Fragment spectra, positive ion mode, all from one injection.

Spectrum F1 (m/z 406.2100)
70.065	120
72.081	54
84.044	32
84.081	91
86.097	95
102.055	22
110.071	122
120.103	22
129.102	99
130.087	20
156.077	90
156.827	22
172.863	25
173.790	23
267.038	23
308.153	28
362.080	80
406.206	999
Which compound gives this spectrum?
By mass alone: 156.077 C6H10N3O2+, 129.102 C6H13N2O+, 110.071 C5H8N3+, 102.055 C4H8NO2+, 86.097 C5H12N+, 84.081 C5H10N+, 84.044 C4H6NO+, 72.081 C4H10N+, 70.065 C4H8N+. Commonly read as 110.071 (histidine immonium), 86.097 (leucine or isoleucine immonium), 84.081 (lysine or pipecolate immonium), though other structures fit. Formula: undetermined. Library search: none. RT 162 s.

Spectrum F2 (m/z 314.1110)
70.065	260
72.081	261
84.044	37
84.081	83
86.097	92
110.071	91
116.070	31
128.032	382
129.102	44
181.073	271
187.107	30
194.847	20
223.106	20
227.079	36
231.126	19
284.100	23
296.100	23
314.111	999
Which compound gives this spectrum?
[M+Na]+ of C14H17N3O4; a weak lead is Trp-Ser, NC(Cc1c[nH]c2ccccc12)C(=O)NC(CO)C(=O)O or something close to it. Likely class: Carboxylic acids and derivatives. Estimated probability 0.50. RT 146 s.
Assigned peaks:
  m/z 314.111 precursor
  m/z 296.100 C14H15N3NaO3+
  m/z 284.100 C13H15N3NaO3+
  m/z 227.079 C11H12N2NaO2+
  m/z 187.107 C8H15N2O3+
  m/z 181.073 C10H10N2Na+
  m/z 129.102 C6H13N2O+
  m/z 128.032 C3H7NNaO3+
  m/z 116.070 C5H10NO2+
  m/z 110.071 C5H8N3+
  m/z 86.097 C5H12N+
  m/z 84.081 C5H10N+
  m/z 84.044 C4H6NO+
  m/z 72.081 C4H10N+
  m/z 70.065 C4H8N+
Structure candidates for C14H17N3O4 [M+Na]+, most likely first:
  NC(CO)C(=O)NC(Cc1c[nH]c2ccccc12)C(=O)O 0.28
  Trp-Ser, NC(Cc1c[nH]c2ccccc12)C(=O)NC(CO)C(=O)O 0.22
  not listed 0.50

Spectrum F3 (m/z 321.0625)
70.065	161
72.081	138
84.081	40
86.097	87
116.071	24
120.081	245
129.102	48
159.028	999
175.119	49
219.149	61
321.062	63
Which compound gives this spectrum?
[M+Na]+ of C11H14N4O4S; a weak lead is 5'-Methylthioinosine, CSCC1OC(n2cnc3c(=O)[nH]cnc32)C(O)C1O or something close to it. Estimated probability 0.57. RT 142 s.
Assigned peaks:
  m/z 321.062 precursor
  m/z 159.028 C5H4N4NaO+
  m/z 120.081 C8H10N+
  m/z 86.097 C5H12N+
  m/z 72.081 C4H10N+
  m/z 70.065 C4H8N+
Structure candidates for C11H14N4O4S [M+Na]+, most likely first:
  5'-Methylthioinosine, CSCC1OC(n2cnc3c(=O)[nH]cnc32)C(O)C1O 0.24
  CC1(n2cnc3c(=O)[nH]cnc32)OC(CO)C(O)C1S 0.06
  not listed 0.70

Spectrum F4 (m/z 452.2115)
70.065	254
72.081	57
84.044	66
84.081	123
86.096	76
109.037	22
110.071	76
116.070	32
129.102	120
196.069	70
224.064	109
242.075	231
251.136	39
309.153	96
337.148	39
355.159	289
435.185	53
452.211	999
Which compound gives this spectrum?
Best ion formula, uncertain: C18H31N5NaO7+. This ion alone may not settle the call. Estimated probability 0.62. RT 191 s.
Assigned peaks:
  m/z 452.211 precursor
  m/z 435.185 C18H28N4NaO7+
  m/z 355.159 C13H24N4NaO6+
  m/z 337.148 C13H22N4NaO5+
  m/z 309.153 C12H22N4NaO4+
  m/z 251.136 C11H20N2NaO3+
  m/z 242.075 C7H13N3NaO5+
  m/z 224.064 C7H11N3NaO4+
  m/z 196.069 C6H11N3NaO3+
  m/z 129.102 C6H13N2O+
  m/z 116.070 C5H10NO2+
  m/z 110.071 C5H8N3+
  m/z 109.037 C3H6N2NaO+
  m/z 86.096 C5H12N+
  m/z 84.081 C5H10N+
  m/z 84.044 C4H6NO+
  m/z 72.081 C4H10N+
  m/z 70.065 C4H8N+

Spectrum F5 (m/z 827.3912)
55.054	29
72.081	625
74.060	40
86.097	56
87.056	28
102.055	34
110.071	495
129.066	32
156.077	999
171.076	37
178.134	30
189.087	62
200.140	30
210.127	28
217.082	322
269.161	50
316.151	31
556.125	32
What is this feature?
By mass alone: 156.077 C6H10N3O2+, 110.071 C5H8N3+, 86.097 C5H12N+, 72.081 C4H10N+. Commonly read as 110.071 (histidine immonium), though other structures fit. Formula: undetermined. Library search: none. RT 174 s.

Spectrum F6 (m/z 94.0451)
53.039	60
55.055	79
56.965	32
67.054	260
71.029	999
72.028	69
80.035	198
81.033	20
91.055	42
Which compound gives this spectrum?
Formula: undetermined. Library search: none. RT 158 s.

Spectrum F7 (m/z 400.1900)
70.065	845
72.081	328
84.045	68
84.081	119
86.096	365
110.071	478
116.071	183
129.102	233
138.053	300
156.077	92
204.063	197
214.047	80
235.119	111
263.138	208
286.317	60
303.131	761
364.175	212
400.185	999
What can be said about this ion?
By mass alone: 156.077 C6H10N3O2+, 116.071 C5H10NO2+, 110.071 C5H8N3+, 86.096 C5H12N+, 84.081 C5H10N+, 84.045 C4H6NO+, 72.081 C4H10N+, 70.065 C4H8N+. Commonly read as 110.071 (histidine immonium), 86.096 (leucine or isoleucine immonium), 70.065 (proline immonium), though other structures fit. Formula: undetermined. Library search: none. RT 153 s.

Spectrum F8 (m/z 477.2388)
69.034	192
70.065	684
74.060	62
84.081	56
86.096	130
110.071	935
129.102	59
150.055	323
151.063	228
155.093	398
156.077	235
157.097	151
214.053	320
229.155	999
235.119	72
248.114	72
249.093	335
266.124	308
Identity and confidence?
By mass alone: 157.097 C7H13N2O2+, 156.077 C6H10N3O2+, 155.093 C6H11N4O+, 129.102 C6H13N2O+, 110.071 C5H8N3+, 86.096 C5H12N+, 84.081 C5H10N+, 74.060 C3H8NO+, 70.065 C4H8N+, 69.034 C4H5O+. Commonly read as 110.071 (histidine immonium), 70.065 (proline immonium), though other structures fit. Formula: undetermined. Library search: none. RT 161 s.

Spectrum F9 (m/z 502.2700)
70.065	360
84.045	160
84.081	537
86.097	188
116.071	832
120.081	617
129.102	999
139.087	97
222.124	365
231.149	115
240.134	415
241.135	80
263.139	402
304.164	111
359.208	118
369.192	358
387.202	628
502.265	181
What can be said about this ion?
By mass alone: 139.087 C7H11N2O+, 129.102 C6H13N2O+, 120.081 C8H10N+, 116.071 C5H10NO2+, 86.097 C5H12N+, 84.081 C5H10N+, 84.045 C4H6NO+, 70.065 C4H8N+. Commonly read as 120.081 (phenylalanine immonium), 86.097 (leucine or isoleucine immonium), 84.081 (lysine or pipecolate immonium), though other structures fit. Tentative formulas, best first: C22H40N5O6S+, score 0.10. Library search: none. RT 184 s.

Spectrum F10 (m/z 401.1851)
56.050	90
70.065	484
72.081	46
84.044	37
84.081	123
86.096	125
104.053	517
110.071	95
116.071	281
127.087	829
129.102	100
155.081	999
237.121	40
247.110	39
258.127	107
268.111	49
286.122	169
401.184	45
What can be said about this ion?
By mass alone: 155.081 C7H11N2O2+, 129.102 C6H13N2O+, 127.087 C6H11N2O+, 116.071 C5H10NO2+, 110.071 C5H8N3+, 86.096 C5H12N+, 84.081 C5H10N+, 70.065 C4H8N+, 56.050 C3H6N+. Commonly read as 70.065 (proline immonium), though other structures fit. Tentative formulas, best first: C17H29N4O5S+, score 0.29. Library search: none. RT 192 s.

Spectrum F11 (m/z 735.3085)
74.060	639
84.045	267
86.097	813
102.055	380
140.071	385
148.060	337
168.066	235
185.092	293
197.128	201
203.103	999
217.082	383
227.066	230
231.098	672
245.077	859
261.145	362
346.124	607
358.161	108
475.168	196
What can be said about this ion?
By mass alone: 168.066 C8H10NO3+, 140.071 C7H10NO2+, 102.055 C4H8NO2+, 86.097 C5H12N+, 84.045 C4H6NO+, 74.060 C3H8NO+. Commonly read as 86.097 (leucine or isoleucine immonium), 84.045 (glutamate or glutamine fragment), though other structures fit. Formula: undetermined. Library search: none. RT 163 s.

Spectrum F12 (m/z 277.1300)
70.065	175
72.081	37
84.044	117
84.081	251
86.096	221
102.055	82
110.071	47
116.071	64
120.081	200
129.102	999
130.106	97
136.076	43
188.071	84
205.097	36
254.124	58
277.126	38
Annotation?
By mass alone: 129.102 C6H13N2O+, 120.081 C8H10N+, 116.071 C5H10NO2+, 102.055 C4H8NO2+, 86.096 C5H12N+, 84.081 C5H10N+, 84.044 C4H6NO+, 70.065 C4H8N+. Commonly read as 120.081 (phenylalanine immonium), 86.096 (leucine or isoleucine immonium), 84.081 (lysine or pipecolate immonium), though other structures fit. Tentative formulas, best first: C13H17N4O3+, score 0.22. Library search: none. RT 182 s.

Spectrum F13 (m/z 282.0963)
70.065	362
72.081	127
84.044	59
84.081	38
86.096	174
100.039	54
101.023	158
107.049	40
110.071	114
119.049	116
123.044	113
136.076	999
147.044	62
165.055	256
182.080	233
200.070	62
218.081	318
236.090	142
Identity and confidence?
Likely O=C(O)CCC(=O)NC(Cc1ccc(O)cc1)C(=O)O (C13H15NO6, [M+H]+). Likely class: Carboxylic acids and derivatives. Estimated probability 0.72. RT 146 s.
Assigned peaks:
  m/z 218.081 C12H12NO3+
  m/z 200.070 C12H10NO2+
  m/z 182.080 C9H12NO3+
  m/z 165.055 C9H9O3+
  m/z 147.044 C9H7O2+
  m/z 136.076 C8H10NO+ tyrosine immonium
  m/z 123.044 C7H7O2+
  m/z 119.049 C8H7O+
  m/z 101.023 C4H5O3+
  m/z 100.039 C4H6NO2+
  m/z 86.096 C5H12N+
  m/z 84.044 C4H6NO+
  m/z 72.081 C4H10N+
  m/z 70.065 C4H8N+
Structure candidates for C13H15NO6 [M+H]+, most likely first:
  O=C(O)CCC(=O)NC(Cc1ccc(O)cc1)C(=O)O 0.72
  not listed 0.28

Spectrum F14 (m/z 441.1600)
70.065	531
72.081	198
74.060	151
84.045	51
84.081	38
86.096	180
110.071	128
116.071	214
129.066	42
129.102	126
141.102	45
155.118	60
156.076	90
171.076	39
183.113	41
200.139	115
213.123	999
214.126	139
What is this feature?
By mass alone: 156.076 C6H10N3O2+, 129.102 C6H13N2O+, 116.071 C5H10NO2+, 110.071 C5H8N3+, 86.096 C5H12N+, 84.045 C4H6NO+, 74.060 C3H8NO+, 72.081 C4H10N+, 70.065 C4H8N+. Commonly read as 86.096 (leucine or isoleucine immonium), 70.065 (proline immonium), though other structures fit. Tentative formulas, best first: C22H25N4O4S+, score 0.08. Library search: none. RT 171 s.

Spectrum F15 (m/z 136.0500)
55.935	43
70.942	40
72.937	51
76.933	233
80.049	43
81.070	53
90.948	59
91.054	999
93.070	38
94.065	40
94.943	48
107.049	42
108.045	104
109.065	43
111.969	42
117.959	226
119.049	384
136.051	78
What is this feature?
By mass alone: 108.045 C6H6NO+, 91.054 C7H7+, 81.070 C6H9+. Commonly read as 91.054 (benzyl or tropylium), though other structures fit. Formula: undetermined. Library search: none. RT 142 s.

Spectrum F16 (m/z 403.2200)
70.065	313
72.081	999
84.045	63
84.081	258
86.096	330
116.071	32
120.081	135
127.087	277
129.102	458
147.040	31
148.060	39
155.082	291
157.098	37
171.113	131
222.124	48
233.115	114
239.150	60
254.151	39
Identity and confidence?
Best ion formula, uncertain: C17H31N4O7+. Estimated probability 0.66. RT 169 s.
Assigned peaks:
  m/z 239.150 C11H19N4O2+
  m/z 222.124 C11H16N3O2+
  m/z 171.113 C8H15N2O2+
  m/z 155.082 C7H11N2O2+
  m/z 129.102 C6H13N2O+
  m/z 127.087 C6H11N2O+
  m/z 120.081 C8H10N+
  m/z 86.096 C5H12N+
  m/z 84.081 C5H10N+
  m/z 84.045 C4H6NO+
  m/z 72.081 C4H10N+
  m/z 70.065 C4H8N+

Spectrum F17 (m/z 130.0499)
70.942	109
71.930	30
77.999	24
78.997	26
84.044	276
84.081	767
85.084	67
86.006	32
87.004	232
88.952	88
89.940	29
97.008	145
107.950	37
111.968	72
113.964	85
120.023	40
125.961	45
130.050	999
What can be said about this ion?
Likely formula C5H7NO3 ([M+H]+, ion C5H8NO3+). RT 186 s.

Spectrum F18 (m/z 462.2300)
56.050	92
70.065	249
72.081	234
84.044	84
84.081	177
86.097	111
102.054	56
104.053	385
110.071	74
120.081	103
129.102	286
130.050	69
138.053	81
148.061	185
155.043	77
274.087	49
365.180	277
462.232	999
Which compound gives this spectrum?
Likely formula C20H33N5O6 ([M+Na]+, ion C20H33N5NaO6+). This ion alone may not settle the call. Estimated probability 0.70. RT 140 s.
Assigned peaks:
  m/z 462.232 precursor
  m/z 365.180 C15H26N4NaO5+
  m/z 155.043 C4H8N2NaO3+
  m/z 148.061 C5H10NO4+
  m/z 138.053 C5H9NNaO2+
  m/z 130.050 C5H8NO3+
  m/z 129.102 C6H13N2O+
  m/z 120.081 C8H10N+
  m/z 110.071 C5H8N3+
  m/z 102.054 C4H8NO2+
  m/z 86.097 C5H12N+
  m/z 84.081 C5H10N+
  m/z 84.044 C4H6NO+
  m/z 72.081 C4H10N+
  m/z 70.065 C4H8N+
  m/z 56.050 C3H6N+

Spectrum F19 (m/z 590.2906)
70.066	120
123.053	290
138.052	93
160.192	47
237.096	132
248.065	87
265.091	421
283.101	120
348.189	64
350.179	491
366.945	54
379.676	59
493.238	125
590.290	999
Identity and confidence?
Likely formula C25H41N7O8 ([M+Na]+, ion C25H41N7NaO8+). This ion alone may not settle the call. Estimated probability 0.73. RT 159 s.
Assigned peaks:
  m/z 590.290 precursor
  m/z 493.238 C20H34N6NaO7+
  m/z 283.101 C9H16N4NaO5+
  m/z 237.096 C8H14N4NaO3+
  m/z 123.053 C4H8N2NaO+
  m/z 70.066 C4H8N+

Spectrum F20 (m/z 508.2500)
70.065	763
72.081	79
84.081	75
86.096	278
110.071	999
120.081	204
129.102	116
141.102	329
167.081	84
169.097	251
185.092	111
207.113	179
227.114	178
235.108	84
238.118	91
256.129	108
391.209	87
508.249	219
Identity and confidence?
Likely formula C22H33N7O7 ([M+H]+, ion C22H34N7O7+). A better scan would help confirm this. Estimated probability 0.84. RT 193 s.
Assigned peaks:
  m/z 508.249 precursor
  m/z 391.209 C18H27N6O4+
  m/z 256.129 C11H18N3O4+
  m/z 238.118 C11H16N3O3+
  m/z 235.108 C12H15N2O3+
  m/z 227.114 C9H15N4O3+
  m/z 207.113 C11H15N2O2+
  m/z 185.092 C8H13N2O3+
  m/z 169.097 C8H13N2O2+
  m/z 167.081 C8H11N2O2+
  m/z 141.102 C7H13N2O+
  m/z 129.102 C6H13N2O+
  m/z 120.081 C8H10N+
  m/z 110.071 C5H8N3+
  m/z 86.096 C5H12N+
  m/z 84.081 C5H10N+
  m/z 72.081 C4H10N+
  m/z 70.065 C4H8N+
Structure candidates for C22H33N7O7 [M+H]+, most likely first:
  CCC(C)C(NC(=O)CNC(=O)C1CCC(=O)N1)C(=O)NC(Cc1cnc[nH]1)C(=O)NC(C)C(=O)O (in silico) 0.17
  not listed 0.83

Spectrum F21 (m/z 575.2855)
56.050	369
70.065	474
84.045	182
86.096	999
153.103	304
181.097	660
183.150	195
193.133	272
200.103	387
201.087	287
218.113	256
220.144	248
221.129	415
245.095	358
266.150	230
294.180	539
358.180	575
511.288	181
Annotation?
By mass alone: 153.103 C8H13N2O+, 86.096 C5H12N+, 84.045 C4H6NO+, 70.065 C4H8N+, 56.050 C3H6N+. Commonly read as 86.096 (leucine or isoleucine immonium), 84.045 (glutamate or glutamine fragment), 70.065 (proline immonium), though other structures fit. Formula: undetermined. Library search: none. RT 160 s.

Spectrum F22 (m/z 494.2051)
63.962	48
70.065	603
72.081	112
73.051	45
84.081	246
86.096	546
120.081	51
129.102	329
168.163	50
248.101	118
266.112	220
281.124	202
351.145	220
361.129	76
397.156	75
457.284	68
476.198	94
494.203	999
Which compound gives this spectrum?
By mass alone: 129.102 C6H13N2O+, 120.081 C8H10N+, 86.096 C5H12N+, 84.081 C5H10N+, 72.081 C4H10N+, 70.065 C4H8N+. Commonly read as 86.096 (leucine or isoleucine immonium), 84.081 (lysine or pipecolate immonium), 70.065 (proline immonium), though other structures fit. Formula: undetermined. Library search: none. RT 177 s.

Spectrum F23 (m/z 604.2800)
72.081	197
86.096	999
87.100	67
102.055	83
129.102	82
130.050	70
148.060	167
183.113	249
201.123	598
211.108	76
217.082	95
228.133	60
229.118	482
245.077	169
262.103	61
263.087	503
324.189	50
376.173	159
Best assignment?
By mass alone: 130.050 C5H8NO3+, 129.102 C6H13N2O+, 102.055 C4H8NO2+, 86.096 C5H12N+, 72.081 C4H10N+. Commonly read as 86.096 (leucine or isoleucine immonium), though other structures fit. Formula: undetermined. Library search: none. RT 155 s.

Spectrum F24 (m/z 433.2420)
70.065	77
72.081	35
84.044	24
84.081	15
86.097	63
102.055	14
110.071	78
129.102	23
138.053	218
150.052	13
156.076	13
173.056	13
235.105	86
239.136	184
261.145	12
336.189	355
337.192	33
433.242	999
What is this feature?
[M+Na]+ of C20H34N4O5; a weak lead is CC(C)C(N)C(=O)NC(C(=O)N1CCCC1C(=O)N1CCCC1C(=O)O)C(C)C or something close to it. Likely class: Polypeptides. Estimated probability 0.63. RT 176 s.
Assigned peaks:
  m/z 433.242 precursor
  m/z 336.189 C15H27N3NaO4+
  m/z 239.136 C10H20N2NaO3+
  m/z 235.105 C10H16N2NaO3+
  m/z 138.053 C5H9NNaO2+
  m/z 129.102 C6H13N2O+
  m/z 110.071 C5H8N3+
  m/z 86.097 C5H12N+
  m/z 84.081 C5H10N+
  m/z 84.044 C4H6NO+
  m/z 72.081 C4H10N+
  m/z 70.065 C4H8N+
Structure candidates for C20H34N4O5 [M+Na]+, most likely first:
  CC(C)C(N)C(=O)NC(C(=O)N1CCCC1C(=O)N1CCCC1C(=O)O)C(C)C 0.63
  not listed 0.37

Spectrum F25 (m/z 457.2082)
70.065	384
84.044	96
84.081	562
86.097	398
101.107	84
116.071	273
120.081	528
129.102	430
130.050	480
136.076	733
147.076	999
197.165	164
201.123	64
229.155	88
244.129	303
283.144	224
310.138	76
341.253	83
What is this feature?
[M+H]+ of C23H28N4O6; a weak lead is Tyr-Phe-Gln, NC(=O)CCC(NC(=O)C(Cc1ccccc1)NC(=O)C(N)Cc1ccc(O)cc1)C(=O)O or something close to it. Likely class: Polypeptides. Estimated probability 0.52. RT 163 s.
Assigned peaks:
  m/z 283.144 C17H19N2O2+
  m/z 244.129 C10H18N3O4+
  m/z 229.155 C11H21N2O3+
  m/z 201.123 C9H17N2O3+
  m/z 197.165 C11H21N2O+
  m/z 147.076 C5H11N2O3+
  m/z 136.076 C8H10NO+
  m/z 130.050 C5H8NO3+
  m/z 129.102 C6H13N2O+
  m/z 120.081 C8H10N+
  m/z 116.071 C5H10NO2+
  m/z 101.107 C5H13N2+
  m/z 86.097 C5H12N+
  m/z 84.081 C5H10N+
  m/z 84.044 C4H6NO+
  m/z 70.065 C4H8N+
Structure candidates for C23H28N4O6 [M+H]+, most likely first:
  Tyr-Phe-Gln, NC(=O)CCC(NC(=O)C(Cc1ccccc1)NC(=O)C(N)Cc1ccc(O)cc1)C(=O)O 0.28
  Phe-Tyr-Gln, NC(=O)CCC(NC(=O)C(Cc1ccc(O)cc1)NC(=O)C(N)Cc1ccccc1)C(=O)O 0.24
  not listed 0.48

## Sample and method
Source given for the study: food fermentation metagenome
Mass spectrometer: Q Exactive
Preparation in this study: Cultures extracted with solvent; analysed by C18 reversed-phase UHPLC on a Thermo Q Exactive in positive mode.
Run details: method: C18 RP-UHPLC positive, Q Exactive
Project: cheese cultures - Jan 2018
Repository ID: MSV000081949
